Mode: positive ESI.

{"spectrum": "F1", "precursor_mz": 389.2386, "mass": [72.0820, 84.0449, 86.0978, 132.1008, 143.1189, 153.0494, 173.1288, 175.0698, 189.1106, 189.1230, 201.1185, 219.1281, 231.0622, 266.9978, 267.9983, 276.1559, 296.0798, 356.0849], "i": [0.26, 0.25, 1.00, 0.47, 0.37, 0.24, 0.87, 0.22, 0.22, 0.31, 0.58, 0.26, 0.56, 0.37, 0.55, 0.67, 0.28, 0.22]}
By mass alone: 143.1189 C7H15N2O+, 86.0978 C5H12N+, 84.0449 C4H6NO+, 72.0820 C4H10N+. Elutes at 8.5 min.

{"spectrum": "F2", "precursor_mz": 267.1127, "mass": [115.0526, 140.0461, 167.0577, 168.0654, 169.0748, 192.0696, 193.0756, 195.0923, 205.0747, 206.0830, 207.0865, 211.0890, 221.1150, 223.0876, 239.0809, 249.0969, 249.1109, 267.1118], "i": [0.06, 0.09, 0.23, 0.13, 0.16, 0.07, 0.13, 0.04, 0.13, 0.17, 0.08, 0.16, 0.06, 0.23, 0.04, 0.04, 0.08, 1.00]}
Ion formula probably C16H15N2O2+. A better scan would help confirm this. Elutes at 8.9 min.

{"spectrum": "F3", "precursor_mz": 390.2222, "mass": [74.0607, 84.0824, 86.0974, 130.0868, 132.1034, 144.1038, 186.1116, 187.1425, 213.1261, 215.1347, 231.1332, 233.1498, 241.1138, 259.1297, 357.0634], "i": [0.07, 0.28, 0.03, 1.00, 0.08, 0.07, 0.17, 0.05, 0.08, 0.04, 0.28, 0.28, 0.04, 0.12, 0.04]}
Ion C17H32N3O7+, likely [M+H]+ of C17H31N3O7; structure open. Estimated probability 0.77. Elutes at 9.0 min.
Fragment ions: 74.0607 = C3H8NO+; 130.0868 = C6H12NO2+; 132.1034 = C6H14NO2+; 186.1116 = C9H16NO3+; 231.1332 = C10H19N2O4+; 233.1498 = C10H21N2O4+; 259.1297 = C11H19N2O5+

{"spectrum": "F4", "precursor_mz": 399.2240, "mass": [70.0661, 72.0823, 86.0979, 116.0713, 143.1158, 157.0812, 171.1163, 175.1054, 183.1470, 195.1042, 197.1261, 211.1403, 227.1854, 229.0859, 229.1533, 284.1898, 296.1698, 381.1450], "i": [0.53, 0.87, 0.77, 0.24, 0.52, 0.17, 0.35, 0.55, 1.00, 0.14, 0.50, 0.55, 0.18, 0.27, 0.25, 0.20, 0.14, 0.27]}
By mass alone: 116.0713 C5H10NO2+, 70.0661 C4H8N+. Elutes at 9.6 min.

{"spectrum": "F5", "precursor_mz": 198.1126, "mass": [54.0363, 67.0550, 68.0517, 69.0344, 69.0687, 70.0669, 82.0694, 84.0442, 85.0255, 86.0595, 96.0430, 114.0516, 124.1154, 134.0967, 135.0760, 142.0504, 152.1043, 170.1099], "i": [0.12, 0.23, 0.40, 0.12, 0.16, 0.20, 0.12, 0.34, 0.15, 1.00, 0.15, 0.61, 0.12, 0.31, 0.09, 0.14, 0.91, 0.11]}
Ion formula probably C10H16NO3+. The call may need more than this one scan. Elutes at 9.6 min.

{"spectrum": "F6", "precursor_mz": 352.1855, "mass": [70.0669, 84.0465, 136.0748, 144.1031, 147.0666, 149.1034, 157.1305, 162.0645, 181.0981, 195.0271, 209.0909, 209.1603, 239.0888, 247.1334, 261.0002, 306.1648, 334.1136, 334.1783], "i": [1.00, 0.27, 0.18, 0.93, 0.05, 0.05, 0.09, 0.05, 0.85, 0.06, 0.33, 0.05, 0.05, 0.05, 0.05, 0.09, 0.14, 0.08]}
Ion formula probably C17H26N3O5+. The call may need more than this one scan. Elutes at 9.7 min.

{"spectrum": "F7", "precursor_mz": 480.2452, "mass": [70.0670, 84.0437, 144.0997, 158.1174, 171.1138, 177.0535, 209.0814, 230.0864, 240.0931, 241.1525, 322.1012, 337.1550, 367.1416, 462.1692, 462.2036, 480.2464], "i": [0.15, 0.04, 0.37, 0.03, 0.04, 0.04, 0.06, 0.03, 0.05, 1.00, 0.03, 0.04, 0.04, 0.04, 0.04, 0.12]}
Ion C22H34N5O7+, likely [M+H]+ of C22H33N5O7; structure open. Estimated probability 0.89. Elutes at 9.7 min.
Fragment ions: 240.0931 = C5H14N5O6+; 241.1525 = C7H21N4O5+; 367.1416 = C19H19N4O4+; 480.2464 = C22H34N5O7+ (precursor)

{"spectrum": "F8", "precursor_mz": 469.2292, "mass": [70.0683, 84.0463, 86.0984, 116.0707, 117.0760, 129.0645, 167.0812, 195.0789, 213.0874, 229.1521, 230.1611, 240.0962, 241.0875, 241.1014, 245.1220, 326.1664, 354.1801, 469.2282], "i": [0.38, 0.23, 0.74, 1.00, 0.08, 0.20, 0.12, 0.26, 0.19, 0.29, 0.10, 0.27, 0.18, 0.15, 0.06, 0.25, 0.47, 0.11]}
Ion C21H33N4O8+, likely [M+H]+ of C21H32N4O8; structure open. Estimated probability 0.72. Elutes at 10.1 min.
Candidates for C21H34N4O9 [M+H-H2O]+, with the chance of each: CCC(C)C(NC(=O)C(CCC(=O)O)NC(=O)C(N)CCC(=O)O)C(=O)N1CCCC1C(=O)O (in silico) 14%; something else 86%
Fragment ions: 116.0707 = C5H10NO2+; 167.0812 = C8H11N2O2+; 195.0789 = C12H9N3+•; 213.0874 = C9H13N2O4+; 241.0875 = C15H13O3+; 241.1014 = C19H13+; 354.1801 = C20H24N3O3+; 469.2282 = C21H33N4O8+ (precursor)

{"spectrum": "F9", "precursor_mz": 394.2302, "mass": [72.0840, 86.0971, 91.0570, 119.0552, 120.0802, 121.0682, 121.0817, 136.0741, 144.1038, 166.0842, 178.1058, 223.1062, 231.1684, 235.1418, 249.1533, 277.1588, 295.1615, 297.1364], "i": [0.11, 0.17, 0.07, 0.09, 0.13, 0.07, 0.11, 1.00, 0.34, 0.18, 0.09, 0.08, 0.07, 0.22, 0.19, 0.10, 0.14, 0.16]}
Ion C20H32N3O5+, likely [M+H]+ of C20H31N3O5; structure open. A better scan would help confirm this. Estimated probability 0.77. Elutes at 10.2 min.
Fragment ions: 86.0971 = C5H12N+; 120.0802 = C8H10N+; 249.1533 = C18H19N+•; 297.1364 = C18H19NO3+•

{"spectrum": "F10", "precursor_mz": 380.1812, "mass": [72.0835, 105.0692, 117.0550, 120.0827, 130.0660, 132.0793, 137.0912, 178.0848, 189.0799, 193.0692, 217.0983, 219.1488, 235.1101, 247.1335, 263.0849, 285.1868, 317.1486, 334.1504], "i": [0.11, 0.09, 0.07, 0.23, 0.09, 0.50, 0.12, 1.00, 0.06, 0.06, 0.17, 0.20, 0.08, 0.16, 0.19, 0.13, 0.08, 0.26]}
By mass alone: 130.0660 C9H8N+, 117.0550 C5H9O3+. Elutes at 10.3 min.

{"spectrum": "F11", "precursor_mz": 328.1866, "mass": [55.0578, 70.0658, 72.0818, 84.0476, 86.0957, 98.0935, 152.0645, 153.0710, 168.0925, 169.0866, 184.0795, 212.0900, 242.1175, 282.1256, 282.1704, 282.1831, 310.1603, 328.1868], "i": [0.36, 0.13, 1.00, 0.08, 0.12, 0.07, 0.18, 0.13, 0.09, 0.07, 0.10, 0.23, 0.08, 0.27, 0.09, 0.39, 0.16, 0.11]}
Ion formula probably C15H26N3O5+. The call may need more than this one scan. Estimated probability 0.65. Elutes at 10.3 min.
Fragment ions: 70.0658 = C4H8N+; 72.0818 = C4H10N+; 86.0957 = C5H12N+; 153.0710 = C12H9+; 169.0866 = C9H13O3+; 282.1831 = C14H24N3O3+ (CH2O2 lost); 328.1868 = C15H26N3O5+ (precursor)

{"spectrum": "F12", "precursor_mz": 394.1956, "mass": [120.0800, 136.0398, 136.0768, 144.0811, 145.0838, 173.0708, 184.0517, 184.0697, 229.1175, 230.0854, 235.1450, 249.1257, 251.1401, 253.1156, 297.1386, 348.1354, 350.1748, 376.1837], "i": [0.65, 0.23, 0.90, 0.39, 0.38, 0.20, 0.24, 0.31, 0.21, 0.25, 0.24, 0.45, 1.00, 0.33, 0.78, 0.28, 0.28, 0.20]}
Candidate ion formulas, none certain: C19H28N3O6+ (83% of fragment height). By mass alone: 144.0811 C10H10N+, 136.0768 C8H10NO+. Elutes at 10.3 min.

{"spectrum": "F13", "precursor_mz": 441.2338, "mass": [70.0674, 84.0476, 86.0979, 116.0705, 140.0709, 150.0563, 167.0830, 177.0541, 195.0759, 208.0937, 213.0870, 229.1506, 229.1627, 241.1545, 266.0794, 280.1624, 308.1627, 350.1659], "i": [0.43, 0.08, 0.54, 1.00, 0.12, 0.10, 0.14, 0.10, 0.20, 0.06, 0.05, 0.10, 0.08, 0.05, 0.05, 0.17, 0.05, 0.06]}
Ion C20H33N4O7+, likely [M+H]+ of C20H32N4O7; structure open. Estimated probability 0.86. Elutes at 10.3 min.
Candidates for C20H32N4O7 [M+H]+, with the chance of each: CCC(C)C(NC(=O)C(NC(=O)C1CCC(=O)N1)C(C)O)C(=O)N1CCCC1C(=O)O (in silico) 5%; CC(C)CC(NC(=O)C(NC(=O)C1CCC(=O)N1)C(C)O)C(=O)N1CCCC1C(=O)O (in silico) 5%; something else 90%
Fragment ions: 116.0705 = C5H10NO2+; 140.0709 = C7H10NO2+; 150.0563 = C8H8NO2+; 167.0830 = C8H11N2O2+; 177.0541 = C10H9O3+; 195.0759 = C9H11N2O3+; 208.0937 = C6H14N3O5+; 213.0870 = C9H13N2O4+; 241.1545 = C12H21N2O3+

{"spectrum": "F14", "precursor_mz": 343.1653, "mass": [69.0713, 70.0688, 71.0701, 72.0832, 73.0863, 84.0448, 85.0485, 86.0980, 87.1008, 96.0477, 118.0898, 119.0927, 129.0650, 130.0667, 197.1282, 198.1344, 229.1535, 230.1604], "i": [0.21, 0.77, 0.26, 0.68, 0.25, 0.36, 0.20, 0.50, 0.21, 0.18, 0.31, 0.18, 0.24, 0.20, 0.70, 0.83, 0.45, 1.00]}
By mass alone: 84.0448 C4H6NO+. Elutes at 10.4 min.

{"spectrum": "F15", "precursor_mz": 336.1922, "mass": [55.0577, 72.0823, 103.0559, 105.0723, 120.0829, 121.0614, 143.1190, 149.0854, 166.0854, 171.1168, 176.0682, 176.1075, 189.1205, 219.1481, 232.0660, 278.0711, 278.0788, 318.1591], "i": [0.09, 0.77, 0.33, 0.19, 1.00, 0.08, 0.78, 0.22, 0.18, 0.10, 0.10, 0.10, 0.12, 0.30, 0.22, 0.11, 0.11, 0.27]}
Ion formula probably C17H26N3O4+. The call may need more than this one scan. Elutes at 10.4 min.

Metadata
Source given for the study: vinegar
Acquired on: Agilent 5977B,  TripleTOF5600
Sample: material: commercial vinegar
Data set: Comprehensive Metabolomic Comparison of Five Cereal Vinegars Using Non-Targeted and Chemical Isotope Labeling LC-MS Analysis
